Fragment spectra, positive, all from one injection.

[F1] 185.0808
over 50% at m/z 159.033.
15 to 50% at m/z 56.965	57.034 [C3H5O+ (C6H8O3 lost)]	83.049 [C5H7O+ (C4H6O3 lost)]	93.070 [C7H9+ (C2H4O4 lost)]	101.060 [C5H9O2+ (C4H4O2 lost)]	111.044 [C6H7O2+ (C3H6O2 lost)]	121.065 [C8H9O+ (CH2O2 + H2O lost)]	139.075 [C8H11O2+ (CH2O2 lost)]	141.022	157.086 [C8H13O3+ (CO lost)]	167.070 [C9H11O3+ (H2O lost)]	177.043	185.081 [C9H13O4+ (precursor)].
4 to 15% at m/z 67.055 [C5H7+ (C4H6O4 lost)]	79.054 [C6H7+ (C3H6O4 lost)]	86.097	95.049 [C6H7O+ (C3H6O3 lost)]	95.086 [C7H11+ (C2H2O4 lost)]	111.081 [C7H11O+ (C2H2O3 lost)]	129.054 [C6H9O3+ (C3H4O lost)]	157.017.
What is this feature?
Ion C9H13O4+, likely [M+H]+ of C9H12O4; structure open. Retention time: 0.8 min.
Structure candidates for C9H12O4 [M+H]+, most likely first: Asperochrin C, CC(=O)CC1=CC(O)C(C)OC1=O, p=0.14; Asperochrin B, CC1C=C(CC(=O)C(C)O)C(=O)O1, p=0.10; Asperlactone, CC(O)C1C=C(C2OC2C)C(=O)O1, p=0.10; other, p=0.66

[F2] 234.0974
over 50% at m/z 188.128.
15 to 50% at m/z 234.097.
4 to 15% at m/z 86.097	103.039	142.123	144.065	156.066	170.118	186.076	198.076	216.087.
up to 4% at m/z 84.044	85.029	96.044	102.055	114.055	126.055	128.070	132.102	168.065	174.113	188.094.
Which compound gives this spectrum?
Composition C9H16NO6+; not identified further. Retention time: 0.4 min.

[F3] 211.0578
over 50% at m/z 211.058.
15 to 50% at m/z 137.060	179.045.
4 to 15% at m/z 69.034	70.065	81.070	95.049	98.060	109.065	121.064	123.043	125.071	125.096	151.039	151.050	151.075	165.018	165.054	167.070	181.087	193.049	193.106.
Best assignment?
By mass alone: 121.064 C8H9O+, 109.065 C7H9O+, 95.049 C6H7O+, 81.070 C6H9+, 69.034 C4H5O+. Retention time: 0.6 min.

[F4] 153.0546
over 50% at m/z 125.060 [C7H9O2+ (CO lost)]	153.055 [C8H9O3+ (precursor)].
15 to 50% at m/z 79.054 [C6H7+ (C2H2O3 lost)]	81.070 [C6H9+ (C2O3 lost)]	97.065 [C6H9O+ (C2O2 lost)]	107.049 [C7H7O+ (CH2O2 lost)]	107.085	111.044 [C6H7O2+ (C2H2O lost)]	111.080	138.031 [C7H6O3+•].
4 to 15% at m/z 55.018 [C3H3O+ (C5H6O2 lost)]	55.055 [C4H7+ (C4H2O3 lost)]	67.055 [C5H7+ (C3H2O3 lost)]	69.034 [C4H5O+ (C4H4O2 lost)]	83.013 [C4H3O2+ (C4H6O lost)]	83.049 [C5H7O+ (C3H2O2 lost)]	93.070	95.049 [C6H7O+ (C2H2O2 lost)]	109.065 [C7H9O+ (CO2 lost)]	110.036 [C6H6O2+•]	135.044 [C8H7O2+ (H2O lost)]	135.080.
Annotation?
Ion C8H9O3+, likely [M+H]+ of C8H8O3; structure open. This scan alone may not settle the call. Retention time: 0.6 min.
Structure candidates for C8H8O3 [M+H]+, most likely first: 6,8a-dihydro-4aH-pyrano[3,2-b]pyran-2-one, O=C1C=CC2OCC=CC2O1, p=0.05; CC1OC1C=C1C=CC(=O)O1 (in silico), p=0.05; 5-[(E)-4-hydroxybut-2-enylidene]furan-2-one, O=C1C=CC(=CC=CCO)O1, p=0.03; other, p=0.87

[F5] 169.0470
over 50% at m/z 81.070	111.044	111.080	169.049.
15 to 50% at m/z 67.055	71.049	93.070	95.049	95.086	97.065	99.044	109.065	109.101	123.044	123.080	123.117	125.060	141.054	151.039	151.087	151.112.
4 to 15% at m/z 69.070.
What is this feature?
By mass alone: 99.044 C5H7O2+, 97.065 C6H9O+, 71.049 C4H7O+, 69.070 C5H9+, 67.055 C5H7+. Retention time: 0.7 min.

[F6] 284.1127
over 50% at m/z 284.113 [C13H18NO6+ (precursor)].
15 to 50% at m/z 238.107 [C12H16NO4+ (CH2O2 lost)]	266.102 [C13H16NO5+ (H2O lost)]	266.138.
4 to 15% at m/z 55.055 [C4H7+]	85.065 [C5H9O+ (C8H9NO5 lost)]	101.060 [C5H9O2+ (C8H9NO4 lost)]	121.064 [C8H9O+ (C5H9NO5 lost)]	122.060 [C7H8NO+ (C6H10O5 lost)]	152.057	154.050 [C7H8NO3+ (C6H10O3 lost)]	166.049 [C8H8NO3+ (C5H10O3 lost)]	166.087 [C9H12NO2+ (C4H6O4 lost)]	184.096 [C9H14NO3+ (C4H4O3 lost)].
up to 4% at m/z 70.066 [C4H8N+]	83.049 [C5H7O+]	108.044 [C6H6NO+ (C7H12O5 lost)]	136.039 [C7H6NO2+ (C6H12O4 lost)]	140.034 [C6H6NO3+ (C7H12O3 lost)]	150.055 [C8H8NO2+ (C5H10O4 lost)]	184.060 [C8H10NO4+ (C5H8O2 lost)]	220.097 [C12H14NO3+ (CH2O2 + H2O lost)].
Annotation?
Composition C13H18NO6+; not identified further. Retention time: 0.5 min.

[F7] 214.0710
over 50% at m/z 214.071 [C9H12NO5+ (precursor)].
15 to 50% at m/z 110.096	156.102.
4 to 15% at m/z 58.066 [C3H8N+ (C6H4O5 lost)]	59.050 [C3H7O+ (C6H5NO4 lost)]	69.070 [C5H9+ (C4H3NO5 lost)]	70.065 [C4H8N+ (C5H4O5 lost)]	84.081 [C5H10N+ (C4H2O5 lost)]	96.081 [C6H10N+ (C3H2O5 lost)]	98.096 [C6H12N+ (C3O5 lost)]	99.044 [C5H7O2+ (C4H5NO3 lost)]	142.050 [C6H8NO3+ (C3H4O2 lost)]	142.086 [C7H12NO2+ (C2O3 lost)]	146.081	152.071 [C8H10NO2+ (CH2O3 lost)]	156.066 [C7H10NO3+ (C2H2O2 lost)]	168.065 [C8H10NO3+ (CH2O2 lost)]	170.045 [C7H8NO4+ (C2H4O lost)]	196.060 [C9H10NO4+ (H2O lost)]	196.133.
up to 4% at m/z 100.076 [C5H10NO+ (C4H2O4 lost)]	128.107.
Identity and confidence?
Composition C9H12NO5+; not identified further. Retention time: 0.4 min.

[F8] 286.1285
over 50% at m/z 286.128 [C13H20NO6+ (precursor)].
15 to 50% at m/z 155.081	156.065 [C7H10NO3+ (C6H10O3 lost)]	240.123 [C12H18NO4+ (CH2O2 lost)].
4 to 15% at m/z 71.049 [C4H7O+]	85.065 [C5H9O+]	138.055 [C7H8NO2+ (C6H12O4 lost)]	240.171	268.117 [C13H18NO5+ (H2O lost)].
up to 4% at m/z 57.070	67.055 [C5H7+]	70.065 [C4H8N+]	85.029 [C4H5O2+]	99.055	101.060 [C5H9O2+ (C8H11NO4 lost)]	124.039 [C6H6NO2+ (C7H14O4 lost)]	127.087	142.050 [C6H8NO3+ (C7H12O3 lost)]	156.029	168.065 [C8H10NO3+ (C5H10O3 lost)]	170.081 [C8H12NO3+ (C5H8O3 lost)]	268.081.
Which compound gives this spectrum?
Ion C13H20NO6+, likely [M+H]+ of C13H19NO6; structure open. Retention time: 0.5 min.

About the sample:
Source given for the study: environmental samples
MS platform: Q Exactive
Method: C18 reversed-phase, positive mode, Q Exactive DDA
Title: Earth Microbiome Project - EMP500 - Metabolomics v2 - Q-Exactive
